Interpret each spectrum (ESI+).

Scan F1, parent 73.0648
w (0-4%) at m/z 68.8014.
m (4-15%) at m/z 53.0025,58.9981,60.9579.
s (15-50%) at m/z 73.0648 [C4H9O+ (precursor)].
vs (50-100%) at m/z 55.0545 [C4H7+ loss of H2O].
Result: C4H9O+; most likely C4H8O as [M+H]+. No structure assigned. Estimated probability 0.95. Retention time: 492 s.
Chance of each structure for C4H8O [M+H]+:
0.34 Tetrahydrofuran, C1CCOC1
0.08 Butanone, CCC(C)=O
0.06 2-methylpropanal, CC(C)C=O
0.03 Cyclobutanol, OC1CCC1
0.49 other

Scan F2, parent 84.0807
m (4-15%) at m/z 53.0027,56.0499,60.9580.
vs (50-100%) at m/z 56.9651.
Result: Reads as inorganic or metal-containing ion. A better scan would help confirm this. Estimated probability 0.78. Retention time: 492 s.

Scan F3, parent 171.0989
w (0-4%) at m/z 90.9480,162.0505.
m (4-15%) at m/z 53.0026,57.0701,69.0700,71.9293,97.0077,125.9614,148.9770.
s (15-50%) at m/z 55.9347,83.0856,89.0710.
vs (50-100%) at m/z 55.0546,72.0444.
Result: By mass alone: 57.0701 C4H9+. No confident formula. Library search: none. Retention time: 493 s.

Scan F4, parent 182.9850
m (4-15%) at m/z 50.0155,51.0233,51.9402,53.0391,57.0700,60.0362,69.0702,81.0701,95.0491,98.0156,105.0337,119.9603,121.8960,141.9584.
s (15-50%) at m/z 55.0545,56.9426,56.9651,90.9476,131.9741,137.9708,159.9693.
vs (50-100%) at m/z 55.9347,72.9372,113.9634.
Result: Reads as inorganic or metal-containing ion. Estimated probability 0.80. Retention time: 493 s.

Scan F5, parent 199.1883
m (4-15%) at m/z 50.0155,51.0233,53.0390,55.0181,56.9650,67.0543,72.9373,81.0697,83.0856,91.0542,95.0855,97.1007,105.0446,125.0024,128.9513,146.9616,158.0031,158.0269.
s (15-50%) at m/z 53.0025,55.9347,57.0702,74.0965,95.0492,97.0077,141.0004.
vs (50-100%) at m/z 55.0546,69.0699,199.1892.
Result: C12H24NO+; most likely C12H23NO as [M+H]+. No structure assigned. What was isolated is the M+1 isotope of that ion. Estimated probability 0.87. Retention time: 493 s.

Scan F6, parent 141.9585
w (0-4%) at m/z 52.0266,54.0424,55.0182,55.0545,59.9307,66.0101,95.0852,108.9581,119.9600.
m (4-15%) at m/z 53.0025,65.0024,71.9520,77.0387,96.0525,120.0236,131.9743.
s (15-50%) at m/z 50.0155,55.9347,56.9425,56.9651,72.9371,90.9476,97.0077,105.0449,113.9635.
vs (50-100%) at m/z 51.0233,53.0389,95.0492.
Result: Reads as iron adduct ion (FeC3H4NO2+). Estimated probability 0.97. Retention time: 494 s.

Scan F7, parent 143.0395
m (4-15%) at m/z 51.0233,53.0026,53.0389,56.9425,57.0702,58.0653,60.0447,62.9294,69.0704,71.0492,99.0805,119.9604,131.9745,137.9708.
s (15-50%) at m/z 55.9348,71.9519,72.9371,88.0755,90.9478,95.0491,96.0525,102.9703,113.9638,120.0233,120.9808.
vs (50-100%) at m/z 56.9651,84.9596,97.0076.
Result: By mass alone: 95.0491 C6H7O+. No confident formula. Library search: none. Retention time: 494 s.

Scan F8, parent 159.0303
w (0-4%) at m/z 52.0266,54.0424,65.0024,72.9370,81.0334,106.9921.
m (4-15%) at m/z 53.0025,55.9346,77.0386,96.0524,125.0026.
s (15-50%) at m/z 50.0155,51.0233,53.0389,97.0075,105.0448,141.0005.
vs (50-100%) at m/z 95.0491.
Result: Ion formula C6H8NO2S+; adduct and structure open. What was isolated is the M+1 isotope of that ion. Estimated probability 0.98. Retention time: 494 s.

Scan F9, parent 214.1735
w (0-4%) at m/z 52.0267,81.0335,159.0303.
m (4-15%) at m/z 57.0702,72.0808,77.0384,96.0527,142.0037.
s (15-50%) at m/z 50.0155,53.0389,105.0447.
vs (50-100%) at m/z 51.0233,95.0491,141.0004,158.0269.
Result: No confident formula. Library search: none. Retention time: 495 s.

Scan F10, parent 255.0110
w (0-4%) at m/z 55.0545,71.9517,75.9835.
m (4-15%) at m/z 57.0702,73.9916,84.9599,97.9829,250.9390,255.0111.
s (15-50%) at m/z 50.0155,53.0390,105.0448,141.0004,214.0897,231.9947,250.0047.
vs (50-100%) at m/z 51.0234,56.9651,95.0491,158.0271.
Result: By mass alone: 53.0390 C4H5+, 51.0234 C4H3+. No confident formula. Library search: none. Retention time: 496 s.

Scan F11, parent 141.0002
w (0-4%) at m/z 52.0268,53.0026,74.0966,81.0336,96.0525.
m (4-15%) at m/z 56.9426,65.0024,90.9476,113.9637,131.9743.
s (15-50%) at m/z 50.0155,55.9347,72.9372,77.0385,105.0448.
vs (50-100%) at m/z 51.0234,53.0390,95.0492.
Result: Ion formula C6H5O2S+; adduct and structure open. Possibly formed in the source. Some main peaks are unassigned, so the spectrum may be mixed. Retention time: 497 s.

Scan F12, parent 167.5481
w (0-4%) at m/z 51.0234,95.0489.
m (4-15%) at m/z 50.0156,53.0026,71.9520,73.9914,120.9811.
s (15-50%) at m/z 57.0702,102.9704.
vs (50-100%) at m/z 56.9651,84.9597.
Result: Reads as inorganic or metal-containing ion. Estimated probability 0.80. Retention time: 497 s.

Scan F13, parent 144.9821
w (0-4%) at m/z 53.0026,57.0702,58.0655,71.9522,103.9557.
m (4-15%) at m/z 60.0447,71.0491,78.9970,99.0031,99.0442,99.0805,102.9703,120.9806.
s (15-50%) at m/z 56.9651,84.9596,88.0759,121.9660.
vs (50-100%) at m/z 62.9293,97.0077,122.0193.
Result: No confident formula. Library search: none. Retention time: 498 s.

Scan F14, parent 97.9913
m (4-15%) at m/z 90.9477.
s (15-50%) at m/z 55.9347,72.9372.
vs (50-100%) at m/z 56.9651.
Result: Reads as inorganic or metal-containing ion. Estimated probability 0.80. Retention time: 498 s.

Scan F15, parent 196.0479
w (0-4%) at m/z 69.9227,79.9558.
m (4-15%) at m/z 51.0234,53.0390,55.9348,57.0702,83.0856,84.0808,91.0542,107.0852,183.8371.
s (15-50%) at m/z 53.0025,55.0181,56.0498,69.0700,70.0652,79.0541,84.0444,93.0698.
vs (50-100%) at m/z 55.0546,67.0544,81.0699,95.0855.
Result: By mass alone: 91.0542 C7H7+, 84.0444 C4H6NO+, 56.0498 C3H6N+, 55.0181 C3H3O+, 51.0234 C4H3+. No confident formula. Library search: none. Retention time: 498 s.

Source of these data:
Source: Homo sapiens
Acquired on: Q Exactive
This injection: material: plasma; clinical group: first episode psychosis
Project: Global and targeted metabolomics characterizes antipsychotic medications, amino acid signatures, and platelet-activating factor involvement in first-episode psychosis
